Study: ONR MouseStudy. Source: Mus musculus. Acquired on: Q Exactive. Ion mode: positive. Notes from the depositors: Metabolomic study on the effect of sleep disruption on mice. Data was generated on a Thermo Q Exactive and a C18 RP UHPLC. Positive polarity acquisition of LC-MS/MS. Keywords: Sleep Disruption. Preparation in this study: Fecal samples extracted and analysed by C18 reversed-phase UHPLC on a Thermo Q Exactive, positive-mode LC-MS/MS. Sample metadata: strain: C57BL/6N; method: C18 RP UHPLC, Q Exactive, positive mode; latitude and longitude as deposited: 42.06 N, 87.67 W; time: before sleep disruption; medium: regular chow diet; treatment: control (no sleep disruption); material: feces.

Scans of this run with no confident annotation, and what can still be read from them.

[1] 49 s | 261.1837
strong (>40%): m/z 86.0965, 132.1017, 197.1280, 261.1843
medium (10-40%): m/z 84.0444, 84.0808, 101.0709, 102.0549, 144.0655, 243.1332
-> Small ions: 86.0965 C5H12N+, 84.0808 C5H10N+.

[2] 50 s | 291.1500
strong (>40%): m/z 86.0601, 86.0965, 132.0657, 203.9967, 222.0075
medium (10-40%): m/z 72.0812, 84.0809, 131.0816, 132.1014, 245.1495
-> Small ions: 132.0657 C5H10NO3+, 86.0965 C5H12N+, 86.0601 C4H8NO+, 84.0809 C5H10N+, 72.0812 C4H10N+.

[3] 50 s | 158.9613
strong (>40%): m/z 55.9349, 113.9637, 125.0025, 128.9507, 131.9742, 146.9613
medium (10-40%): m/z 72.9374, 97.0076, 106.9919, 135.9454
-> Reads as inorganic or metal-containing ion. Estimated probability 0.80.

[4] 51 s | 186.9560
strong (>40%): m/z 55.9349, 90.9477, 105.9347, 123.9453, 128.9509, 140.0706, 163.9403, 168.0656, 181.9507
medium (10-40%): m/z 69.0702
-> Reads as inorganic or metal-containing ion. Estimated probability 0.80.

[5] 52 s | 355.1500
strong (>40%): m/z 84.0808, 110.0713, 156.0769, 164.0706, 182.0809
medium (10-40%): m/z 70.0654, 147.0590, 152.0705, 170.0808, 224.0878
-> Ion C16H23N2O7+, likely [M+H]+ of C16H22N2O7; structure open. A better scan would help confirm this. Estimated probability 0.76.
Annotated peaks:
- 70.0654: C4H8N+
- 84.0808: C5H10N+
- 152.0705: C8H10NO2+
- 164.0706: C9H10NO2+
- 170.0808: C8H12NO3+
- 182.0809: C9H12NO3+

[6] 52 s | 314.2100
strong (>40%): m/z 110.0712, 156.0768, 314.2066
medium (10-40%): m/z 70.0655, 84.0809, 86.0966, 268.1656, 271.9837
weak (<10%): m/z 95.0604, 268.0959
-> Best ion formula, uncertain: C15H28N3O4+. A better scan would help confirm this. Estimated probability 0.71.
Annotated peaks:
- 70.0655: C4H8N+
- 84.0809: C5H10N+
- 86.0966: C5H12N+
- 95.0604: C5H7N2+
- 110.0712: C5H8N3+
- 156.0768: C6H10N3O2+
- 268.1656: C13H22N3O3+
- 314.2066: C15H28N3O4+ precursor

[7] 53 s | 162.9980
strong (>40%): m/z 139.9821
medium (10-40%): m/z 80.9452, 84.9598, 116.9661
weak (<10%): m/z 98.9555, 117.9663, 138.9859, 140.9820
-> Reads as inorganic or metal-containing ion. Estimated probability 0.80.

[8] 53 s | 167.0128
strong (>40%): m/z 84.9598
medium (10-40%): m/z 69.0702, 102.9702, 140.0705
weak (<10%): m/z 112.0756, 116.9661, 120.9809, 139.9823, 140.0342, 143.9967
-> Probably not a sample metabolite as such: calcium adduct ion, CaC5H7N2O2+. Estimated probability 0.86.

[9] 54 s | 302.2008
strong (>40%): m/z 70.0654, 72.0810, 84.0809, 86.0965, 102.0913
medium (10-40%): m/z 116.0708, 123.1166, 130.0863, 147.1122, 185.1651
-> Small ions: 123.1166 C9H15+, 86.0965 C5H12N+, 84.0809 C5H10N+, 72.0810 C4H10N+, 70.0654 C4H8N+.

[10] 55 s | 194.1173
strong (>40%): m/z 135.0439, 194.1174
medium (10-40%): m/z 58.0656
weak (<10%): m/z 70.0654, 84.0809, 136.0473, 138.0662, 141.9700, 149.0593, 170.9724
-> Ion C11H16NO2+, likely [M]+ of C11H16NO2; structure open. Estimated probability 0.84.
Structure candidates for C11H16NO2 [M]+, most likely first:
- (4-carboxyphenyl)methyl-trimethylazanium, C[N+](C)(C)Cc1ccc(C(=O)O)cc1 (0.55)
- (3-carboxyphenyl)methyl-trimethylazanium, C[N+](C)(C)Cc1cccc(C(=O)O)c1 (0.06)
- not listed (0.39)
Annotated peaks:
- 58.0656: C3H8N+
- 70.0654: C4H8N+
- 84.0809: C5H10N+
- 135.0439: C8H7O2+
- 149.0593: C9H9O2+
- 194.1174: C11H16NO2+ precursor

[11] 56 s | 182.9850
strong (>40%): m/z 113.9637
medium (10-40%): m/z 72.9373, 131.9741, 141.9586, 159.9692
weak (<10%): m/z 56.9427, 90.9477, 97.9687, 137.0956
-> Reads as inorganic or metal-containing ion. Estimated probability 0.80.

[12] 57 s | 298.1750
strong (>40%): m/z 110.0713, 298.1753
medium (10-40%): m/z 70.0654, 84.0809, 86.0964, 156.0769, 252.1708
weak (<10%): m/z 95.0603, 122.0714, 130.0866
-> Best ion formula, uncertain: C14H24N3O4+. A better scan would help confirm this. Estimated probability 0.72.
Annotated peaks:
- 70.0654: C4H8N+
- 84.0809: C5H10N+
- 86.0964: C5H12N+
- 95.0603: C5H7N2+
- 110.0713: C5H8N3+
- 122.0714: C6H8N3+
- 130.0866: C6H12NO2+
- 156.0769: C6H10N3O2+
- 252.1708: C13H22N3O2+
- 298.1753: C14H24N3O4+ precursor

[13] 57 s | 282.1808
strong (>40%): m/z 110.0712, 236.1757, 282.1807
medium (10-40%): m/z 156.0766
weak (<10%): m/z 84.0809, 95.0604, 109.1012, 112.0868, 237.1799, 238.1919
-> [M+H]+ of C14H23N3O3; probably 3-(1H-imidazol-5-yl)-2-(octanoylamino)propanoic acid, CCCCCCCC(=O)NC(Cc1cnc[nH]1)C(=O)O or a near isomer. Likely class: Carboxylic acids and derivatives. Estimated probability 0.79.
Structure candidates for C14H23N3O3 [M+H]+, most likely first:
- 3-(1H-imidazol-5-yl)-2-(octanoylamino)propanoic acid, CCCCCCCC(=O)NC(Cc1cnc[nH]1)C(=O)O (0.21)
- not listed (0.79)
Annotated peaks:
- 84.0809: C5H10N+
- 95.0604: C5H7N2+
- 109.1012: C8H13+
- 110.0712: C5H8N3+
- 112.0868: C5H10N3+
- 156.0766: C6H10N3O2+
- 236.1757: C13H22N3O+
- 238.1919: C13H24N3O+
- 282.1807: C14H24N3O3+ precursor

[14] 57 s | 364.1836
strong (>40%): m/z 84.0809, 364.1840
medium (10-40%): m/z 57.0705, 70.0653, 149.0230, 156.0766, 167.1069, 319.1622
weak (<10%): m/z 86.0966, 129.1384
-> Best ion formula, uncertain: C16H27N3NaO5+. This ion alone may not settle the call. Estimated probability 0.86.
Annotated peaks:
- 57.0705: C4H9+
- 70.0653: C4H8N+
- 84.0809: C5H10N+
- 86.0966: C5H12N+
- 129.1384: C7H17N2+
- 149.0230: C8H5O3+
- 156.0766: C6H10N3O2+
- 167.1069: C10H15O2+
- 319.1622: C15H24N2NaO4+
- 364.1840: C16H27N3NaO5+ precursor

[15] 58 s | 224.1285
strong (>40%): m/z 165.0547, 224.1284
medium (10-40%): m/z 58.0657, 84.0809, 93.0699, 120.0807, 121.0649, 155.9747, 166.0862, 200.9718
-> Best ion formula, uncertain: C12H18NO3+. Estimated probability 0.52.
Annotated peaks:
- 58.0657: C3H8N+
- 84.0809: C5H10N+
- 93.0699: C7H9+
- 120.0807: C8H10N+
- 121.0649: C8H9O+
- 165.0547: C9H9O3+
- 166.0862: C9H12NO2+
- 224.1284: C12H18NO3+ precursor

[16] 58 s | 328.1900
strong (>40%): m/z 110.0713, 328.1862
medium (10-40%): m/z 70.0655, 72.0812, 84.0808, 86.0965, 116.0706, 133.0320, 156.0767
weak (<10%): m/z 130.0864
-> Small ions: 116.0706 C5H10NO2+, 86.0965 C5H12N+, 84.0808 C5H10N+, 72.0812 C4H10N+, 70.0655 C4H8N+.

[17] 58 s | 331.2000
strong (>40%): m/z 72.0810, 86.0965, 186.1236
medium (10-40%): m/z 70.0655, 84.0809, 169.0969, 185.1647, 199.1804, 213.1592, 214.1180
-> Tentatively Asn-Val-Val, CC(C)C(NC(=O)C(NC(=O)C(N)CC(N)=O)C(C)C)C(=O)O or a related isomer (C14H26N4O5, [M+H]+). Likely class: Polypeptides. Estimated probability 0.52.
Structure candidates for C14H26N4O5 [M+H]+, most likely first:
- Asn-Val-Val, CC(C)C(NC(=O)C(NC(=O)C(N)CC(N)=O)C(C)C)C(=O)O (0.37)
- not listed (0.63)
Annotated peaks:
- 70.0655: C4H8N+
- 72.0810: C4H10N+
- 84.0809: C5H10N+
- 86.0965: C5H12N+
- 169.0969: C8H13N2O2+
- 185.1647: C10H21N2O+
- 186.1236: C8H16N3O2+
- 199.1804: C11H23N2O+
- 213.1592: C11H21N2O2+
- 214.1180: C9H16N3O3+

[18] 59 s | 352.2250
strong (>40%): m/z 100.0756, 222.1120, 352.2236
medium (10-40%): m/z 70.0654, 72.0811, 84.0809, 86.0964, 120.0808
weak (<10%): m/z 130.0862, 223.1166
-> Best ion formula, uncertain: C18H30N3O4+. A better scan would help confirm this. Estimated probability 0.70.
Structure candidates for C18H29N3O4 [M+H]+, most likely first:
- CC(=O)NCCCNCCCCNC(=O)CCc1ccc(O)c(O)c1 (in silico) (0.12)
- not listed (0.88)
Annotated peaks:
- 70.0654: C4H8N+
- 72.0811: C4H10N+
- 84.0809: C5H10N+
- 86.0964: C5H12N+
- 100.0756: C5H10NO+
- 120.0808: C8H10N+
- 130.0862: C6H12NO2+
- 222.1120: C12H16NO3+
- 352.2236: C18H30N3O4+ precursor

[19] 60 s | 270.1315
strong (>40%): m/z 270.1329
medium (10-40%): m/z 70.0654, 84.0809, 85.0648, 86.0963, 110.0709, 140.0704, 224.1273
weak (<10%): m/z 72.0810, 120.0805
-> Best ion formula, uncertain: C13H20NO5+. Estimated probability 0.74.
Annotated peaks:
- 70.0654: C4H8N+
- 72.0810: C4H10N+
- 84.0809: C5H10N+
- 85.0648: C5H9O+
- 86.0963: C5H12N+
- 120.0805: C8H10N+
- 140.0704: C7H10NO2+
- 224.1273: C12H18NO3+
- 270.1329: C13H20NO5+ precursor

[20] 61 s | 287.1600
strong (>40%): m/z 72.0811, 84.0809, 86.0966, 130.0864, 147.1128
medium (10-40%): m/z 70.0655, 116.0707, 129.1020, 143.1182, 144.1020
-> Ion C13H23N2O5+, likely [M+H]+ of C13H22N2O5; structure open. Likely class: Carboxylic acids and derivatives. Estimated probability 0.74.
Annotated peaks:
- 70.0655: C4H8N+
- 72.0811: C4H10N+
- 84.0809: C5H10N+
- 86.0966: C5H12N+
- 116.0707: C5H10NO2+
- 129.1020: C6H13N2O+
- 130.0864: C6H12NO2+
- 143.1182: C7H15N2O+
- 144.1020: C7H14NO2+
- 147.1128: C6H15N2O2+

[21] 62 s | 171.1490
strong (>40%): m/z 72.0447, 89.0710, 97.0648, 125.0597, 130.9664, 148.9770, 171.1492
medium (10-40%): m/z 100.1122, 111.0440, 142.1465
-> Ion C9H19N2O+, likely [M+H]+ of C9H18N2O; structure open.

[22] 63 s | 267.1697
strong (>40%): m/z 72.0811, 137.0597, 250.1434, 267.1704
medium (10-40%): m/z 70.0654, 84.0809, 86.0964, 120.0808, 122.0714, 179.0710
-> Tentatively COc1cc(CCC(=O)NCCCCN)ccc1O (C14H22N2O3, [M+H]+). Likely class: Phenols. Estimated probability 0.60.
Structure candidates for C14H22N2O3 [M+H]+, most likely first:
- COc1cc(CCC(=O)NCCCCN)ccc1O (0.60)
- COc1ccc(CCC(=O)NCCCCN)cc1O (in silico) (0.04)
- not listed (0.36)
Annotated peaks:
- 70.0654: C4H8N+
- 72.0811: C4H10N+
- 84.0809: C5H10N+
- 86.0964: C5H12N+
- 120.0808: C8H10N+
- 122.0714: C8H10O+•
- 137.0597: C8H9O2+
- 179.0710: C10H11O3+
- 250.1434: C14H20NO3+
- 267.1704: C14H23N2O3+ precursor

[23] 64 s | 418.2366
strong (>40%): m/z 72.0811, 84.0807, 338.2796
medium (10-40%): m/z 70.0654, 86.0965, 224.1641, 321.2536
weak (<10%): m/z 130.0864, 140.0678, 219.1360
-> Neutral losses: SO3 to 338.2796. Small ions: 86.0965 C5H12N+, 84.0807 C5H10N+, 72.0811 C4H10N+, 70.0654 C4H8N+. Candidate ion formulas, none certain: C19H36N3O5S+, score 0.11.

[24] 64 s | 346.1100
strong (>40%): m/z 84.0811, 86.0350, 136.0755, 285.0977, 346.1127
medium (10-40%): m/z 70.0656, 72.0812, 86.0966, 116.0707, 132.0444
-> Small ions: 116.0707 C5H10NO2+, 86.0966 C5H12N+, 84.0811 C5H10N+, 72.0812 C4H10N+, 70.0656 C4H8N+.

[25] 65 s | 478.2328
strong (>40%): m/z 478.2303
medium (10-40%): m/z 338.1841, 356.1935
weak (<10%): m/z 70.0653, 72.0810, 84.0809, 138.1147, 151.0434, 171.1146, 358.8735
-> Best ion formula, uncertain: C19H36N5O7S+. This spectrum alone may not be enough to confirm it. Estimated probability 0.55.
Annotated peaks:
- 70.0653: C4H8N+
- 72.0810: C4H10N+
- 84.0809: C5H10N+
- 151.0434: C5H11O3S+
- 478.2303: C19H36N5O7S+ precursor

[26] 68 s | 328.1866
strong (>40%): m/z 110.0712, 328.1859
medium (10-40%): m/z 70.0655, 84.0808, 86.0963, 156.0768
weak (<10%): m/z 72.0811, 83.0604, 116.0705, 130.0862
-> Ion C15H26N3O5+, likely [M+H]+ of C15H25N3O5; structure open. A better scan would help confirm this. Estimated probability 0.76.
Annotated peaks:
- 70.0655: C4H8N+
- 72.0811: C4H10N+
- 83.0604: C4H7N2+
- 84.0808: C5H10N+
- 86.0963: C5H12N+
- 110.0712: C5H8N3+
- 116.0705: C5H10NO2+
- 130.0862: C6H12NO2+
- 156.0768: C6H10N3O2+
- 328.1859: C15H26N3O5+ precursor

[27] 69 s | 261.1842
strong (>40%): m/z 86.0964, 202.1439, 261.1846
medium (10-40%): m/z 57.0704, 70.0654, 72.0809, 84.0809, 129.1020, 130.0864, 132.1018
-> Small ions: 86.0964 C5H12N+, 84.0809 C5H10N+, 72.0809 C4H10N+, 70.0654 C4H8N+, 57.0704 C4H9+.

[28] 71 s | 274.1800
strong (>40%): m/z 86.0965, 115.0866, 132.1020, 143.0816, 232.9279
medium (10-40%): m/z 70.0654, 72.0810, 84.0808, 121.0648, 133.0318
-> Small ions: 86.0965 C5H12N+, 84.0808 C5H10N+, 72.0810 C4H10N+, 70.0654 C4H8N+.

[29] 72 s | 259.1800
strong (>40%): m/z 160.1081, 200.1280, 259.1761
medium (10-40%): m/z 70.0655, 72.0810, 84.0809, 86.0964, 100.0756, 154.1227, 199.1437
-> Small ions: 86.0964 C5H12N+, 84.0809 C5H10N+, 72.0810 C4H10N+, 70.0655 C4H8N+.

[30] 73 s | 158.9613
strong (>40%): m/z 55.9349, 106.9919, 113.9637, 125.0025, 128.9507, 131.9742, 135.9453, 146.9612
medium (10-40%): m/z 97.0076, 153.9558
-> Reads as inorganic or metal-containing ion. Estimated probability 0.80.

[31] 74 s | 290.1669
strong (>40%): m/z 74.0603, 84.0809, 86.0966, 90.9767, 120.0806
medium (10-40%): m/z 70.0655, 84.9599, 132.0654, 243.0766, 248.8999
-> Small ions: 120.0806 C8H10N+, 86.0966 C5H12N+, 84.0809 C5H10N+, 74.0603 C3H8NO+, 70.0655 C4H8N+.

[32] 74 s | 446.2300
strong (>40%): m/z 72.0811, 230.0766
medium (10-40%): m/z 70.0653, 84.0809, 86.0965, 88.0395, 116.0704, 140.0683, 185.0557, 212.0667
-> Small ions: 116.0704 C5H10NO2+, 88.0395 C3H6NO2+, 86.0965 C5H12N+, 84.0809 C5H10N+, 72.0811 C4H10N+, 70.0653 C4H8N+.

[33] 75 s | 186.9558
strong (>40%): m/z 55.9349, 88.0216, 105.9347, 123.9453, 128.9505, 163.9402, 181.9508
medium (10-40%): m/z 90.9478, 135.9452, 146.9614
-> Reads as inorganic or metal-containing ion. Estimated probability 0.80.

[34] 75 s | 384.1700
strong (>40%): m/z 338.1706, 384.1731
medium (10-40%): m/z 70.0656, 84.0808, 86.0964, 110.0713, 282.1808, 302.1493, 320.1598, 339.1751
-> Small ions: 86.0964 C5H12N+, 84.0808 C5H10N+, 70.0656 C4H8N+.
